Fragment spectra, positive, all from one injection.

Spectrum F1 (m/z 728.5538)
337.3464: 239 [C23H45O+]
339.3311: 69
364.3270: 495
365.3479: 164
390.3561: 318 [C22H48NO4+]
392.3549: 999
587.6222: 31
710.6457: 210
Best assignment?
Tentative composition C41H79NO7P+. Class: Glycerophospholipids. A better scan would help confirm this. (p = 0.82). tR 59.0 min.

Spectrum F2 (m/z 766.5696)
361.3229: 226
378.3256: 200
389.3630: 89 [C23H49O4+]
392.3428: 50
406.3673: 999 [C26H48NO2+]
625.6214: 62
668.5873: 47
707.6030: 212
748.6808: 160
What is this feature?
Tentative composition C44H81NO7P+. (p = 0.70). tR 59.3 min.

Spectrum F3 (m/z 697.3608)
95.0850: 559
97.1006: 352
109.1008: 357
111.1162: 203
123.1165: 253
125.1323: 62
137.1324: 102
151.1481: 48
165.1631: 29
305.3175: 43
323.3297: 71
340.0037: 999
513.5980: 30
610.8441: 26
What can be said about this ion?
Small ions: 137.1324 C10H17+, 125.1323 C9H17+, 123.1165 C9H15+, 111.1162 C8H15+, 109.1008 C8H13+, 97.1006 C7H13+, 95.0850 C7H11+. No confident formula. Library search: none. tR 59.5 min.

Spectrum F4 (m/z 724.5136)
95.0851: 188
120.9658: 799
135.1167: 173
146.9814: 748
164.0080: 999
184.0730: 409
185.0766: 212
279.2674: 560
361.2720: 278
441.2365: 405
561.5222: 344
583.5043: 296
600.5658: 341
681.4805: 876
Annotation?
Small ions: 135.1167 C10H15+, 95.0851 C7H11+. No confident formula. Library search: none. tR 59.2 min.

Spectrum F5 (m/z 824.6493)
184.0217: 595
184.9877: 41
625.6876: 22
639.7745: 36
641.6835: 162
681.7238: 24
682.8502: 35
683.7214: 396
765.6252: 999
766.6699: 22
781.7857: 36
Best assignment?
Composition C48H91NO7P+; not identified further. A better scan would help confirm this. tR 60.3 min.

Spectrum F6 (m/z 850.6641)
124.9995: 32
184.0728: 999 [C5H15NO4P+]
185.0765: 35
850.6706: 475 [C50H93NO7P+ (precursor)]
Identity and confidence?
Ion C50H93NO7P+, likely [M+H]+ of C50H92NO7P; structure open. (p = 0.79). tR 61.7 min.

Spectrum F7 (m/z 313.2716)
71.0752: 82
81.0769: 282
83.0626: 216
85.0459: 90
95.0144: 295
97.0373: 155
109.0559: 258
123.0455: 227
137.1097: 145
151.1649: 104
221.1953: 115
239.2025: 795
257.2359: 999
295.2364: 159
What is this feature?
Composition C19H37O3+; not identified further. A better scan would help confirm this. Some main peaks are unassigned, so the spectrum may be mixed. tR 61.3 min.

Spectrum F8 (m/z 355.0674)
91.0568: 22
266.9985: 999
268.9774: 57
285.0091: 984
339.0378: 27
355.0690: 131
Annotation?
Reads as siloxane background ion. (p = 0.95). tR 58.9 min.

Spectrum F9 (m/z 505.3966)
95.0849: 999 [C7H11+]
97.1008: 381 [C7H13+]
109.1007: 827 [C8H13+]
111.1159: 270 [C8H15+]
121.1009: 383 [C9H13+]
123.1165: 758 [C9H15+]
135.1160: 327 [C10H15+]
137.1319: 334 [C10H17+]
149.1325: 333 [C11H17+]
151.1473: 231 [C11H19+]
163.0150: 408
163.1472: 255 [C12H19+]
177.1648: 265
455.4595: 377
Which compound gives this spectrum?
Tentative composition C30H53N2O4+. A better scan would help confirm this. (p = 0.73). tR 59.9 min.

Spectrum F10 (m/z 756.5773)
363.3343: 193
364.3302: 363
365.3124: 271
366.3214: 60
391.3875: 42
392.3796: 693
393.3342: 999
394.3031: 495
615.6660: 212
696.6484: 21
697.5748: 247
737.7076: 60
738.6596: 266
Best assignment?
Tentative composition C43H81NO7P+. The selected precursor is its M+2 isotope peak. tR 59.5 min.

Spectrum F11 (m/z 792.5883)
183.9824: 91
361.3164: 39
387.2922: 368 [C28H37N+•]
406.3219: 999
432.3282: 240
605.6255: 58
606.6559: 75
607.6055: 394 [C43H77N+•]
651.5962: 144
668.6732: 31
733.5580: 124
748.4802: 32
749.5752: 40
774.6108: 156
Which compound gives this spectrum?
Tentative composition C46H83NO7P+. A better scan would help confirm this. (p = 0.78). tR 60.2 min.

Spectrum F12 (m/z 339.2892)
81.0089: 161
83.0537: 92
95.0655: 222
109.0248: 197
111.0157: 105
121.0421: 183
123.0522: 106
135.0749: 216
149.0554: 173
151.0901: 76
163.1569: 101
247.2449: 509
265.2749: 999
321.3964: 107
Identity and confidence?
Tentative composition C21H39O3+. A better scan would help confirm this. Some main peaks are unassigned, so the spectrum may be mixed. tR 61.5 min.

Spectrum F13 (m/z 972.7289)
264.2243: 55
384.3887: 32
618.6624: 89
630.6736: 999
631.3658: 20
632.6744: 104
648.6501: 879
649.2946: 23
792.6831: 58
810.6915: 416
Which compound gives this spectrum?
Composition C54H102NO13+; not identified further. A better scan would help confirm this. tR 61.8 min.

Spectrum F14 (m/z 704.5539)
313.2407: 188
341.2860: 39
364.2470: 141 [C21H34NO4+]
392.2893: 999 [C20H43NO4P+]
686.5767: 130
What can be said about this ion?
Likely the lipid PE O-34:1 (C39H78NO7P, [M+H]+). A better scan would help confirm this. (p = 0.82). tR 60.7 min.

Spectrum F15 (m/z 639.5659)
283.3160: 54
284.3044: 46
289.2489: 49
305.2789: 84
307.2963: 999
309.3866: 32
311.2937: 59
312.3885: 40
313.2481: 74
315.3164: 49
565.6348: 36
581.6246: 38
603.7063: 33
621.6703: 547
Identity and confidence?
Tentative composition C43H75O3+. A better scan would help confirm this. Some main peaks are unassigned, so the spectrum may be mixed. tR 60.4 min.

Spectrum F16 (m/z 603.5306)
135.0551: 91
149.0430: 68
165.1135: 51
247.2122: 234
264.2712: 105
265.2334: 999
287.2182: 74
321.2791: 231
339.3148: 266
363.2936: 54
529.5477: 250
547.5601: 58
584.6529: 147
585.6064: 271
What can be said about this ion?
Tentative composition C39H71O4+. Some main peaks are unassigned, so the spectrum may be mixed. tR 61.9 min.

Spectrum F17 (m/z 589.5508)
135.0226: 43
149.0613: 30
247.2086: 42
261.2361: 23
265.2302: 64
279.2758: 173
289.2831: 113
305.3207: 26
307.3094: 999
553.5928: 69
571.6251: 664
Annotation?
Composition C39H73O3+; not identified further. A better scan would help confirm this. Some main peaks are unassigned, so the spectrum may be mixed. tR 60.7 min.

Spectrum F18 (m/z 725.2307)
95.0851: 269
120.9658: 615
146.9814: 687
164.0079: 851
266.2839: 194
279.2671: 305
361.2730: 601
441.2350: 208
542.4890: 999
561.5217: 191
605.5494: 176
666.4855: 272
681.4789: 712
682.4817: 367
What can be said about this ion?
Small ions: 95.0851 C7H11+. No confident formula. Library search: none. tR 61.4 min.

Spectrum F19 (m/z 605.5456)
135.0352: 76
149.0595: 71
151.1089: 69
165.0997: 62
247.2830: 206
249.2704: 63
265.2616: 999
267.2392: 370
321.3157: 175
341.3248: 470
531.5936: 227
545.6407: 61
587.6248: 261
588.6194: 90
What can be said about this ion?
Composition C39H73O4+; not identified further. A better scan would help confirm this. tR 60.0 min.

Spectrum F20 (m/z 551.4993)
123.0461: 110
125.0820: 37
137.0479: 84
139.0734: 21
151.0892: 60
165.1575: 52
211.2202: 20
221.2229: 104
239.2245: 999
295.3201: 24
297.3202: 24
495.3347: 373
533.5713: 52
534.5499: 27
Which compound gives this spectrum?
Tentative composition C35H67O4+. A better scan would help confirm this. tR 61.2 min.

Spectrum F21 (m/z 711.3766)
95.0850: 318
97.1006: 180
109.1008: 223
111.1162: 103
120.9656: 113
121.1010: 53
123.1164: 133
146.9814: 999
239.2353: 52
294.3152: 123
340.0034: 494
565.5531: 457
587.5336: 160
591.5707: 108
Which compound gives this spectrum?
Small ions: 123.1164 C9H15+, 121.1010 C9H13+, 111.1162 C8H15+, 109.1008 C8H13+, 97.1006 C7H13+, 95.0850 C7H11+. No confident formula. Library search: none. tR 61.1 min.

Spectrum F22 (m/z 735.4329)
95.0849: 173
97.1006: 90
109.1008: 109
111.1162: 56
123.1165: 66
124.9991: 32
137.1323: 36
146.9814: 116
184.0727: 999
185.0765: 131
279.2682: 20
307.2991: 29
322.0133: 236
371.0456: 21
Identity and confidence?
Small ions: 123.1165 C9H15+, 111.1162 C8H15+, 109.1008 C8H13+, 97.1006 C7H13+, 95.0849 C7H11+. No confident formula. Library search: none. tR 61.3 min.

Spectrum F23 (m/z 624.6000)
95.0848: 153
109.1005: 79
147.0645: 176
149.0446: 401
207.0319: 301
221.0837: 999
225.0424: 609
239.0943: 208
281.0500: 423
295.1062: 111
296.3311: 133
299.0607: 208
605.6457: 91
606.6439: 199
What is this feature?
Small ions: 109.1005 C8H13+, 95.0848 C7H11+. No confident formula. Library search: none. tR 61.9 min.

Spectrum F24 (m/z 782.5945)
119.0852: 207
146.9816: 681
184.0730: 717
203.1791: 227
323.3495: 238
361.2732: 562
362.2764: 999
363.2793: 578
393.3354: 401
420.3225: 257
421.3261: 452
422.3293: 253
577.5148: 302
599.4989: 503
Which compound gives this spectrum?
Small ions: 119.0852 C9H11+. No confident formula. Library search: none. tR 61.2 min.

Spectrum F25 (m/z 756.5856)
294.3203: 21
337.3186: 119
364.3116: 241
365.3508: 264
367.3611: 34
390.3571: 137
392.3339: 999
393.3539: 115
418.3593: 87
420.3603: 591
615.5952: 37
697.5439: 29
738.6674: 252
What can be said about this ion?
Tentative composition C43H83NO7P+. A better scan would help confirm this. tR 61.8 min.

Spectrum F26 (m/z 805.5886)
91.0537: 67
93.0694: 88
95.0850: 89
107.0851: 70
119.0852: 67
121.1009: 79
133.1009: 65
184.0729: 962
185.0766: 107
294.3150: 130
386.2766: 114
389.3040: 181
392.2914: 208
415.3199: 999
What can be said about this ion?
Tentative composition C47H83NO7P+. The selected precursor is its M+1 isotope peak. (p = 0.72). tR 60.9 min.

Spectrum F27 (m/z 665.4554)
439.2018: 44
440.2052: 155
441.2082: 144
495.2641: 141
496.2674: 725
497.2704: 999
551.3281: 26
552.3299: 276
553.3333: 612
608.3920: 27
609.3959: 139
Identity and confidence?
Tentative composition C42H64O4P+. The selected precursor is its M+2 isotope peak. tR 58.9 min.

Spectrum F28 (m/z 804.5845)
183.9995: 87 [C3H7NO6P+]
322.3608: 26
385.2773: 292
420.3451: 999 [C26H46NO3+]
605.5932: 73
663.6238: 39
760.5731: 38
761.5751: 66
786.5978: 116
Which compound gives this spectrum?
Composition C47H83NO7P+; not identified further. Class: Glycerophospholipids. A better scan would help confirm this. (p = 0.98). tR 60.8 min.

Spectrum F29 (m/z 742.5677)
183.9987: 50
339.3248: 212 [C22H43O2+]
353.3313: 139
364.2849: 158 [C22H38NO3+]
376.2987: 75 [C27H38N+]
378.2782: 73 [C26H36NO+]
379.3686: 57
390.3068: 606
404.3441: 999
406.3366: 193
418.3564: 122
601.6473: 83
683.5926: 489
724.6638: 265
What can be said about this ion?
Likely the lipid PC O-34:3 (C42H80NO7P, [M+H]+). A better scan would help confirm this. (p = 0.80). tR 59.7 min.

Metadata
Organism: Homo sapiens
Acquired on: LTQ Orbitrap Velos
Study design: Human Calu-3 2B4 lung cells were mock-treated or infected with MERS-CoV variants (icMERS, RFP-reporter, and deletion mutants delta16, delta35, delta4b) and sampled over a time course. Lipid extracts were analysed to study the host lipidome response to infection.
Time: 0 hours
Method: lipidomics, positive mode
Material: Calu-3 2B4 cells
Treatment: MERS-CoV delta35 mutant infection
Study: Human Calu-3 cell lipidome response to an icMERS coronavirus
